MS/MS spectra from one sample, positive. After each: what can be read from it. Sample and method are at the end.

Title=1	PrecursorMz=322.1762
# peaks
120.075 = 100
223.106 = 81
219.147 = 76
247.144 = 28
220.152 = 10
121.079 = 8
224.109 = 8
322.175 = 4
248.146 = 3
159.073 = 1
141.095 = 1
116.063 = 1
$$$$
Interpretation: Likely formula C16H23N3O4 ([M+H]+, ion C16H24N3O4+). A better scan would help confirm this. Estimated probability 0.91. RT = 71 s.
Ranked candidates for C16H23N3O4 [M+H]+: Phe-Val-Gly, CC(C)C(NC(=O)C(N)Cc1ccccc1)C(=O)NCC(=O)O 26%; Phe-Gly-Val, CC(C)C(NC(=O)CNC(=O)C(N)Cc1ccccc1)C(=O)O 6%; Val-Phe-Gly, CC(C)C(N)C(=O)NC(Cc1ccccc1)C(=O)NCC(=O)O 4%; none of these 64%
Peak assignments: 120.075 C3H10N3O2+; 219.147 C13H19N2O+ (C3H5NO3 lost); 223.106 C11H15N2O3+ (C5H9NO lost); 247.144 C14H19N2O2+ (C2H5NO2 lost); 322.175 precursor

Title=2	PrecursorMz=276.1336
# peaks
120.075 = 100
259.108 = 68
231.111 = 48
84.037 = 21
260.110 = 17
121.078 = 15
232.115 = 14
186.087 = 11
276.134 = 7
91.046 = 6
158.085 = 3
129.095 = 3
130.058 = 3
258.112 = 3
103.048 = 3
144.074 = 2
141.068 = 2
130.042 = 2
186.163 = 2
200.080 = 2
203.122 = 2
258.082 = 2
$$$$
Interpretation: Ion formula probably C14H18N3O3+. Estimated probability 0.54. RT = 71 s.
Ranked candidates for C14H17N3O3 [M+H]+: Cyclo(S-Phe-S-Gln), NC(=O)CCC1NC(=O)C(Cc2ccccc2)NC1=O 45%; none of these 55%
Peak assignments: 120.075 C3H10N3O2+ (C11H8O lost); 186.087 C7H12N3O3+ (C7H6 lost); 231.111 C13H15N2O2+ (CH3NO lost); 259.108 C14H15N2O3+ (NH3 lost); 276.134 precursor

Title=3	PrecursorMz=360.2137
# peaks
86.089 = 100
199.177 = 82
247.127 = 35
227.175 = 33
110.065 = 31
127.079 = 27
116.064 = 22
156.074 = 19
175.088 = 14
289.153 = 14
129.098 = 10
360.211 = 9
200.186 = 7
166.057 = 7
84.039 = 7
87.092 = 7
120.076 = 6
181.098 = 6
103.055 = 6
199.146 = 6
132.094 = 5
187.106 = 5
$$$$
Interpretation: Ion formula C16H30N3O6+; adduct and structure open. A better scan would help confirm this. RT = 71 s

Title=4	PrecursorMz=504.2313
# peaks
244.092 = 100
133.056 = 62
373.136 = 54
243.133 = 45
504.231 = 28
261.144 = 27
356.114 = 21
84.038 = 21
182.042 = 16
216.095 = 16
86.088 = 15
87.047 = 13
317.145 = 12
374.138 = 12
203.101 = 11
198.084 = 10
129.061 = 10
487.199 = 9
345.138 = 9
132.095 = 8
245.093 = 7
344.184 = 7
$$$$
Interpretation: Ion formula probably C20H34N5O10+. Estimated probability 0.59. RT = 71 s.
Peak assignments: 203.101 C8H15N2O4+; 243.133 C11H19N2O4+; 244.092 C9H14N3O5+; 261.144 C11H21N2O5+; 345.138 C13H21N4O7+ (C7H13NO3 lost); 487.199 C20H31N4O10+ (NH3 lost); 504.231 precursor

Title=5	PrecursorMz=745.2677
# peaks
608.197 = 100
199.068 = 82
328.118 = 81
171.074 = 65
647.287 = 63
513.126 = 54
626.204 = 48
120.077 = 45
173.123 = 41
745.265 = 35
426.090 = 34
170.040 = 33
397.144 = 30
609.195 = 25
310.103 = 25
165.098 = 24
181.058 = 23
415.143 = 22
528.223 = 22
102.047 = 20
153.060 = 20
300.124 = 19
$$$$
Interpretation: Precursor loses H3PO4 to 647.287. RT = 71 s

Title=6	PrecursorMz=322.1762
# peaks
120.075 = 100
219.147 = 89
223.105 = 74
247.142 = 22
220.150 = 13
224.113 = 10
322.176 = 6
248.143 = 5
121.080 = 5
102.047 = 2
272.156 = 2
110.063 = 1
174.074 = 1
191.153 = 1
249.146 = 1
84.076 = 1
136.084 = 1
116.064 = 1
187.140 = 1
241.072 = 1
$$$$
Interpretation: Likely formula C16H23N3O4 ([M+H]+, ion C16H24N3O4+). A better scan would help confirm this. Estimated probability 0.78. RT = 71 s.
Ranked candidates for C16H23N3O4 [M+H]+: Val-Phe-Gly, CC(C)C(N)C(=O)NC(Cc1ccccc1)C(=O)NCC(=O)O 27%; Phe-Val-Gly, CC(C)C(NC(=O)C(N)Cc1ccccc1)C(=O)NCC(=O)O 5%; none of these 68%
Peak assignments: 120.075 C3H10N3O2+; 219.147 C13H19N2O+ (C3H5NO3 lost); 247.142 C14H19N2O2+ (C2H5NO2 lost); 322.176 precursor

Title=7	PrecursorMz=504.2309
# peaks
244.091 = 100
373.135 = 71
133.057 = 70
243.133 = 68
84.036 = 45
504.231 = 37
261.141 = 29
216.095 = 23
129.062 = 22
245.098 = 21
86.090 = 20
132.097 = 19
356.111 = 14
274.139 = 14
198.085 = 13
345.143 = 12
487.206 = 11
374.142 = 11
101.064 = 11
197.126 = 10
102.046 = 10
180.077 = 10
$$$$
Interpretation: Ion formula probably C20H34N5O10+. Estimated probability 0.59. RT = 72 s.
Peak assignments: 180.077 C8H10N3O2+; 197.126 C8H15N5O+•; 243.133 C11H19N2O4+; 244.091 C9H14N3O5+; 245.098 C6H17N2O8+; 274.139 C11H20N3O5+; 345.143 C18H21N2O5+ (C2H13N3O5 lost); 373.135 C14H21N4O8+ (C6H13NO2 lost); 487.206 C20H31N4O10+ (NH3 lost); 504.231 precursor

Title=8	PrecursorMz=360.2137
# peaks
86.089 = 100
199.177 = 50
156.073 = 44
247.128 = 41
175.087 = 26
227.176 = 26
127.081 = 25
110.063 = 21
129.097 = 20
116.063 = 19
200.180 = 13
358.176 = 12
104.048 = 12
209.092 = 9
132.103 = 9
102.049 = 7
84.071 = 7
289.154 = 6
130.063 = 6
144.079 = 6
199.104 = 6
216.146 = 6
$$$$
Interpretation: Ion formula probably C16H30N3O6+. A better scan would help confirm this. RT = 72 s

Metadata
Species named by the depositors: Homo sapiens
Instrument: maXis
Setting: aerobic
Medium: tryptic soy broth
Extract: SPE, 100% methanol elution
Strain: Staphylococcus epidermidis NIHLM015
Method: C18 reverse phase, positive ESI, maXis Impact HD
Material: culture supernatant
Project: HMP cultures full set
